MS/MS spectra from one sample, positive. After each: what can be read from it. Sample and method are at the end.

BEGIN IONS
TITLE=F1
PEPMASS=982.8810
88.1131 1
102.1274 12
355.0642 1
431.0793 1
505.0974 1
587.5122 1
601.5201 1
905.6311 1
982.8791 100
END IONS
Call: Ion formula probably C63H116NO6+. This scan alone may not settle the call. RT 616 s.
Assigned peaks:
982.8791 = precursor
601.5201 = C39H69O4+

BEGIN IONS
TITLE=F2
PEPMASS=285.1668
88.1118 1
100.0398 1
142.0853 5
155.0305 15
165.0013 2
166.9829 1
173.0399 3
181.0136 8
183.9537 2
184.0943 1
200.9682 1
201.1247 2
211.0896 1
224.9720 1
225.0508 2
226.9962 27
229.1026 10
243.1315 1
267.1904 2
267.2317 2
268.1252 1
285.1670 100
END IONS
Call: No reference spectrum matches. Formula: undetermined. Precursor loses C4H8 to 229.1026. Small ions: 88.1118 C5H14N+. RT 734 s.

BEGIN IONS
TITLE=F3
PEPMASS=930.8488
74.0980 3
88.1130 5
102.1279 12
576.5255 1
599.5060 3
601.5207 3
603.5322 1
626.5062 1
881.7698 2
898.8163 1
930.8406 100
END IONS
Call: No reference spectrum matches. Formula: undetermined. Small ions: 102.1279 C6H16N+, 88.1130 C5H14N+. RT 611 s.

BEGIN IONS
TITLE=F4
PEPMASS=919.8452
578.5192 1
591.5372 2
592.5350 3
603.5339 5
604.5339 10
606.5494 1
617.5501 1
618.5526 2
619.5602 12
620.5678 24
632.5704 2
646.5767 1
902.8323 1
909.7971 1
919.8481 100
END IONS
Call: Ion formula C57H111N2O6+; adduct and structure open. This ion alone may not settle the call. RT 649 s.

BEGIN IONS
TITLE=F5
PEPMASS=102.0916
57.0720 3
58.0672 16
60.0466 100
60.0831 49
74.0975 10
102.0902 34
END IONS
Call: Ion formula probably C5H12NO+. RT 745 s.

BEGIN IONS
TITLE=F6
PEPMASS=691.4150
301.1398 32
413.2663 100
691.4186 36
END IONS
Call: Ion formula probably C40H60NaO8+. This scan alone may not settle the call. RT 668 s.
Assigned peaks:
691.4186 = precursor
301.1398 = C16H22NaO4+

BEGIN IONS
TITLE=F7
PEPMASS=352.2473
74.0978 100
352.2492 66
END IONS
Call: Ion formula C20H34NO4+; adduct and structure open. This scan alone may not settle the call. RT 650 s.

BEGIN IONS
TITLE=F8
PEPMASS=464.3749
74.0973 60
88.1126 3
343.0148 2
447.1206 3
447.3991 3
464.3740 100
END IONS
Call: Ion formula probably C28H50NO4+. RT 695 s.
Assigned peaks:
464.3740 = precursor
88.1126 = C5H14N+
74.0973 = C4H12N+

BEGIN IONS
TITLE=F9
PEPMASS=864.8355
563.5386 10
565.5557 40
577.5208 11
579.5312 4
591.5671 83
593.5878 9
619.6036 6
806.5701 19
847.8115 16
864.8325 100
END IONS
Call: Ion formula C55H110NO5+; adduct and structure open. This scan alone may not settle the call. RT 670 s.

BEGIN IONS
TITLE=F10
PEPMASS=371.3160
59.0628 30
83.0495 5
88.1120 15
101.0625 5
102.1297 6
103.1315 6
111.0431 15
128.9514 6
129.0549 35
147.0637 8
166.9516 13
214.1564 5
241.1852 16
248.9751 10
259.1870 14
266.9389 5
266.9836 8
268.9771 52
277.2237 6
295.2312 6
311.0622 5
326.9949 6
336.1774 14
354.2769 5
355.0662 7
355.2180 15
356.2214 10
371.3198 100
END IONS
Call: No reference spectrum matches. Formula: undetermined. Small ions: 129.0549 C6H9O3+, 88.1120 C5H14N+, 83.0495 C5H7O+. RT 746 s.

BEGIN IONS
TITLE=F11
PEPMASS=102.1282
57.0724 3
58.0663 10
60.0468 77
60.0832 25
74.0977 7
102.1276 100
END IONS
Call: Ion formula probably C6H16N+. RT 673 s.

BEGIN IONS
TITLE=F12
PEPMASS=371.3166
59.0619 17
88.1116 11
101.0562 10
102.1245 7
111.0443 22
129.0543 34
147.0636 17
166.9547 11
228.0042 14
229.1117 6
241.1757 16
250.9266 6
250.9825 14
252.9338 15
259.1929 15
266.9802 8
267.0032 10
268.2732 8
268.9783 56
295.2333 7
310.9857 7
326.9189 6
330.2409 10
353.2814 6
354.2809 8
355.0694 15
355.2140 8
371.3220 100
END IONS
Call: Ion formula probably C22H43O4+. RT 692 s.

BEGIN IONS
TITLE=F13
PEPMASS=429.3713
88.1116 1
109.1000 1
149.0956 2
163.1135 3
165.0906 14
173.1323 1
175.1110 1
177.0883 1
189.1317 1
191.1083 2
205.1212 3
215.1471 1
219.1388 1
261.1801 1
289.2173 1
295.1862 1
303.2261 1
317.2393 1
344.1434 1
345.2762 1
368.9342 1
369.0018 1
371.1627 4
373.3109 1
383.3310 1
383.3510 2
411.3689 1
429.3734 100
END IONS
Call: Ion formula C29H49O2+; adduct and structure open. This scan alone may not settle the call. RT 679 s.
Assigned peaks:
429.3734 = precursor
383.3310 = C27H43O+ loss of C2H6O
373.3109 = C25H41O2+ loss of C4H8
289.2173 = C19H29O2+ loss of C10H20
219.1388 = C14H19O2+
205.1212 = C13H17O2+
175.1110 = C12H15O+
165.0906 = C10H13O2+
149.0956 = C10H13O+

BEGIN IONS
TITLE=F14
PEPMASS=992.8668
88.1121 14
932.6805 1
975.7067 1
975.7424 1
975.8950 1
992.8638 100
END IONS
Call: Ion formula probably C64H114NO6+. RT 609 s.
Assigned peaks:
992.8638 = precursor
88.1121 = C5H14N+

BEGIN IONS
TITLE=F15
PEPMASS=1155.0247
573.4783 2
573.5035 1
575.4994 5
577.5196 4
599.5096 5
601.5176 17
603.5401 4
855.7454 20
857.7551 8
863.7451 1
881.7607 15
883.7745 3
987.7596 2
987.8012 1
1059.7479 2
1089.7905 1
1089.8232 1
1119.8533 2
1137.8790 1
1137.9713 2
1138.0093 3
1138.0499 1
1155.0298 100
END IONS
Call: Tentatively CCCCCC=CCC=CCCCCCCCC(=O)OCC(COC(=O)CCCCCCCC=CCC=CCCCCC)OC(=O)CCCCCC(CCCCCCCCCCC)OC(=O)CCCCCCCCCCCCCCC or a related isomer (C73H132O8, [M+NH4]+). RT 667 s.
Assigned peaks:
1155.0298 = precursor
883.7745 = C57H103O6+
881.7607 = C57H101O6+
857.7551 = C55H101O6+
855.7454 = C55H99O6+
Possible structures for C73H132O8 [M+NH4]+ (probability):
CCCCCC=CCC=CCCCCCCCC(=O)OCC(COC(=O)CCCCCCCC=CCC=CCCCCC)OC(=O)CCCCCCCC(CCCCCCCCC)OC(=O)CCCCCCCCCCCCCCC 22%
CCCCCC=CCC=CCCCCCCCC(=O)OCC(COC(=O)CCCCCCCC=CCC=CCCCCC)OC(=O)CCCCCC(CCCCCCCCCCC)OC(=O)CCCCCCCCCCCCCCC 18%
CCCCCC=CCC=CCCCCCCCC(=O)OCC(COC(=O)CCCCCCCC=CCC=CCCCCC)OC(=O)CCCC(CCCCCCCCCCCCC)OC(=O)CCCCCCCCCCCCCCC 13%
none of these 47%

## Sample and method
Organism: Mus musculus
Study design: Tibialis anterior muscle from wild type mice and mdx/mTR mice, a model of muscular dystrophy, was profiled by metabolomics and shotgun lipidomics. The two genotype groups (6 mice each) are compared.
Genotype: wild type
Method: positive mode
Material: tibialis anterior skeletal muscle
Project: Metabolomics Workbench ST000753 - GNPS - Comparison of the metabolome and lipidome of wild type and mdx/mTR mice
